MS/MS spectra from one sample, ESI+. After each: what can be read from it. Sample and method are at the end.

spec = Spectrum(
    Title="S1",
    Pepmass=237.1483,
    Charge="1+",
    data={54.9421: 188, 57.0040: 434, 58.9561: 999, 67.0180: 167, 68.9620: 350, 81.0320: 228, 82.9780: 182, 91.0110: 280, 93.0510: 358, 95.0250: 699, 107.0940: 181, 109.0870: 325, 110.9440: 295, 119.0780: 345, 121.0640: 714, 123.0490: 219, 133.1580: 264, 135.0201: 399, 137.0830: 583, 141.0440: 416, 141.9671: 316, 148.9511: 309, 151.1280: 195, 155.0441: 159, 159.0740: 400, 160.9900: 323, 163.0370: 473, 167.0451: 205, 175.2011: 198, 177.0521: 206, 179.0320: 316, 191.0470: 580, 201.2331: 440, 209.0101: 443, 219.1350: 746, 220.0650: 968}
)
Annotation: Ion formula probably C14H21O3+. Some main peaks are unassigned, so the spectrum may be mixed. Eluted at 1.3 min.

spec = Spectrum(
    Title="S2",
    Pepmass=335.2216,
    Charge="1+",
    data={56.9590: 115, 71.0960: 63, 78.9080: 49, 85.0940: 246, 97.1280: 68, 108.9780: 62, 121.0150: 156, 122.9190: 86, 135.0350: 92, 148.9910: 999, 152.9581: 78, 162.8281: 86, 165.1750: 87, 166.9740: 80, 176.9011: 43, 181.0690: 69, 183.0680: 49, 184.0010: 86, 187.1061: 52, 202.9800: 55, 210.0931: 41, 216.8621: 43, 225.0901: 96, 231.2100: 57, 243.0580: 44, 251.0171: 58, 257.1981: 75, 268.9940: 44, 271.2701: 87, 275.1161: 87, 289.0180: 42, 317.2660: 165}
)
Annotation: Ion formula probably C20H31O4+. Eluted at 1.2 min.

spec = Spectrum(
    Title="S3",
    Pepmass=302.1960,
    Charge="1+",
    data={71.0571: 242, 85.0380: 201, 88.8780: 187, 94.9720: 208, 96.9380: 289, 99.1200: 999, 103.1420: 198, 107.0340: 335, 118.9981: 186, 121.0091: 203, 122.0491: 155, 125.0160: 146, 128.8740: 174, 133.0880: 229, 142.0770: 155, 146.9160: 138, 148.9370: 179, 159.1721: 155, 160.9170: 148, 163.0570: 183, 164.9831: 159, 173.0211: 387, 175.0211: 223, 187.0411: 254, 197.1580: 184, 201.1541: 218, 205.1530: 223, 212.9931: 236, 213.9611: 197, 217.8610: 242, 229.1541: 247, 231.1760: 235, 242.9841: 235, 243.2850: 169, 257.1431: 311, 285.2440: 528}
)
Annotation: Ion formula probably C15H28NO5+. Some main peaks are unassigned, so the spectrum may be mixed. Eluted at 1.3 min.

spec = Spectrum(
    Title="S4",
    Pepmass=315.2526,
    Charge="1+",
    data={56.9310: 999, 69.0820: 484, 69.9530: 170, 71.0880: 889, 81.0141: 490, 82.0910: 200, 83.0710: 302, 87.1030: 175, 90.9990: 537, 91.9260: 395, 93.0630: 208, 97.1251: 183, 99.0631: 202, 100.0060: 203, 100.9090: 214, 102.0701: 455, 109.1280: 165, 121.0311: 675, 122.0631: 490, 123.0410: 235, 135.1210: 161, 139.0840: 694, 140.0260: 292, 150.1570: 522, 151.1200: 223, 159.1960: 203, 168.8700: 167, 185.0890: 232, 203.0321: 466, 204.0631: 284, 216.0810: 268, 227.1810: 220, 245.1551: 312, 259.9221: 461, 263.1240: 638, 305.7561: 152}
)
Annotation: Ion formula probably C18H35O4+. This scan alone may not settle the call. Some main peaks are unassigned, so the spectrum may be mixed. Eluted at 1.3 min.

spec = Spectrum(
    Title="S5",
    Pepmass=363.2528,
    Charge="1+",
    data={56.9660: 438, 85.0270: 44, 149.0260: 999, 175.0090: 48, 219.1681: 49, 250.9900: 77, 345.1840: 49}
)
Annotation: Ion formula probably C22H35O4+. Some main peaks are unassigned, so the spectrum may be mixed. Eluted at 1.3 min.

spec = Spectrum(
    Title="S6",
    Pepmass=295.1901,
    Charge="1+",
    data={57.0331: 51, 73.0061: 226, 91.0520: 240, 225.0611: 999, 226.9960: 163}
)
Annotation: Reads as siloxane background ion. This scan alone may not settle the call. (p = 0.93). Eluted at 1.3 min.

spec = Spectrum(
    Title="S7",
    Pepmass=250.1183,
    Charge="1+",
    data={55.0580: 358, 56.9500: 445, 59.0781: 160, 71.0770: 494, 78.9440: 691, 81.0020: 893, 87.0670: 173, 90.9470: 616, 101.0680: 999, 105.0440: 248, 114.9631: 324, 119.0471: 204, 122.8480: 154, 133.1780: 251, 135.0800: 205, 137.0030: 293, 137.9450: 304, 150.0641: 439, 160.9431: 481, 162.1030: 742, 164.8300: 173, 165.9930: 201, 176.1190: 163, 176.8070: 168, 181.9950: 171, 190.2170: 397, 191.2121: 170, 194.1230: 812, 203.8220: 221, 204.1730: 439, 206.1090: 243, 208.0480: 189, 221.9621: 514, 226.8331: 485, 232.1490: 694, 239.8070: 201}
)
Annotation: No confident match or formula. Eluted at 1.3 min.

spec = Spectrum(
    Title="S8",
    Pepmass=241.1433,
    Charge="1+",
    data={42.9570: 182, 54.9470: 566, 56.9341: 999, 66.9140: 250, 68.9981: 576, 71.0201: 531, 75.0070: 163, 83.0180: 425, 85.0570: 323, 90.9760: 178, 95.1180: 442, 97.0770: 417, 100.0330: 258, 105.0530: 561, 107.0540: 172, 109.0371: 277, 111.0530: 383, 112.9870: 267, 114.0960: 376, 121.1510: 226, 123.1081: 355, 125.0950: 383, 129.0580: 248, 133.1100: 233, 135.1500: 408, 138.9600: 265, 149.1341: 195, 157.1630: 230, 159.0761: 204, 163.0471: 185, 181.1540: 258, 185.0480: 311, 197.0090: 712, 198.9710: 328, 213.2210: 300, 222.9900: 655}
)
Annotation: Not annotated. Eluted at 1.3 min.

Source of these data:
Sample origin: Homo sapiens
Mass spectrometer: Orbitrap Eclipse
Sample metadata: material: plasma (NIST SRM 1950 reference material); method: MS/MS in quadrupole linear ion trap
Data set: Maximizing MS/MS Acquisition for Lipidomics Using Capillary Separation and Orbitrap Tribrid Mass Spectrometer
